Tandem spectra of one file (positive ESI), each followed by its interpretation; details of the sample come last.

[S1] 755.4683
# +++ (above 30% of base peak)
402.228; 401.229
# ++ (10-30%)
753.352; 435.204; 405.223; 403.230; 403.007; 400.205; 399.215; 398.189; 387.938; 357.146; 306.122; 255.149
Ranked ion formulas (unconfirmed): C39H67N2O12+, score 0.11. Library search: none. Retention time: 5.0 min.

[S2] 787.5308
# +++ (above 30% of base peak)
406.264; 405.259 [C31H33+]; 405.221 [C30H29O+]; 403.241
# ++ (10-30%)
763.170; 438.148 [C19H27NaO10+•]; 421.224; 414.298; 407.234; 378.160; 317.994; 232.962; 168.088; 163.125
Ion formula probably C44H76NaO10+. Estimated probability 0.58. Retention time: 5.4 min.

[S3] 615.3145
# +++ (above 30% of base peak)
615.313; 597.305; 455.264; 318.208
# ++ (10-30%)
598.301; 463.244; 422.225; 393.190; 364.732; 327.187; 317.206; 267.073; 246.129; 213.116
Mass differences fit H2O to 597.305. No formula scored well. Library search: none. Retention time: 6.5 min.

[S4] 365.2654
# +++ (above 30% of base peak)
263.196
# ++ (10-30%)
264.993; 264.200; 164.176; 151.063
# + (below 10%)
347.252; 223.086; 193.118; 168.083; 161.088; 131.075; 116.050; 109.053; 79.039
Ranked ion formulas (unconfirmed): C17H37N2O6+, score 0.53. If right, neutral C17H36N2O6, [M+H]+. Assuming C17H37N2O6+: assigned ions: 263.196 C12H27N2O4+, 193.118 C7H17N2O4+, 116.050 C8H6N+, 79.039 C2H7O3+. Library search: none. Retention time: 7.5 min.

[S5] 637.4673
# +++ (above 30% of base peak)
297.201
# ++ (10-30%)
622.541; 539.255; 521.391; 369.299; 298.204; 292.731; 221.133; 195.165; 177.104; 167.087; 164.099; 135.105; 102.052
No formula scored well. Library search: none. Retention time: 8.8 min.

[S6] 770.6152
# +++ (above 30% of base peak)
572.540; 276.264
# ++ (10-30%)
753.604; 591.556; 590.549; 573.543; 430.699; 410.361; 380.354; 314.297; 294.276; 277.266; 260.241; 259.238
Ion formula probably C44H84NO9+. Some main peaks are unassigned, so the spectrum may be mixed. Retention time: 10.8 min.

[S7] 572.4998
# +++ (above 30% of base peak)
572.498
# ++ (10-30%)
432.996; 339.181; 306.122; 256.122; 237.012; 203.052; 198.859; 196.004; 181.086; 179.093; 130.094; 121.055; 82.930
Ion formula probably C35H67NNaO3+. This ion alone may not settle the call. Some main peaks are unassigned, so the spectrum may be mixed. Retention time: 10.8 min.

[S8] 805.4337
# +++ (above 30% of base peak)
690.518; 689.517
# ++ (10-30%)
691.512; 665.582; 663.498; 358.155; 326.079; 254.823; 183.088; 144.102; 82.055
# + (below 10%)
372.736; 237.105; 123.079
Fragments with one fitting formula: 144.102 C7H14NO2+. No formula scored well. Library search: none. Retention time: 11.2 min.

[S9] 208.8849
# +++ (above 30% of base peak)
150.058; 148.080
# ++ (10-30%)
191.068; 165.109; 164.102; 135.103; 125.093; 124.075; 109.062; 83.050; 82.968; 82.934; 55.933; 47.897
No formula scored well. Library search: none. Retention time: 11.5 min.

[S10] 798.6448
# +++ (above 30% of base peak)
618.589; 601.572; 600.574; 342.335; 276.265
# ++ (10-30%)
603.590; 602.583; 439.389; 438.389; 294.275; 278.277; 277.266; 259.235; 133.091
Ion formula probably C46H88NO9+. Retention time: 12.0 min.

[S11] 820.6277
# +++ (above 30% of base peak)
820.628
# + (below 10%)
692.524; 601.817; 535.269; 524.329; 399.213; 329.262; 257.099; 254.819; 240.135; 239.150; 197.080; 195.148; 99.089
Ion formula probably C46H87NNaO9+. This ion alone may not settle the call. Retention time: 12.0 min.

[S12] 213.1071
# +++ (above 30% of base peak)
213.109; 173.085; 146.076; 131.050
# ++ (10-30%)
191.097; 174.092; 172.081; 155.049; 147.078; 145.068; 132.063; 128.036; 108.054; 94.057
No formula scored well. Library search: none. Retention time: 13.1 min.

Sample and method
Species named by the depositors: Porites
Mass spectrometer: maXis
Sample: method: maXis QTOF
Dataset: Coral Interface Metabolomics
Keywords: Coral
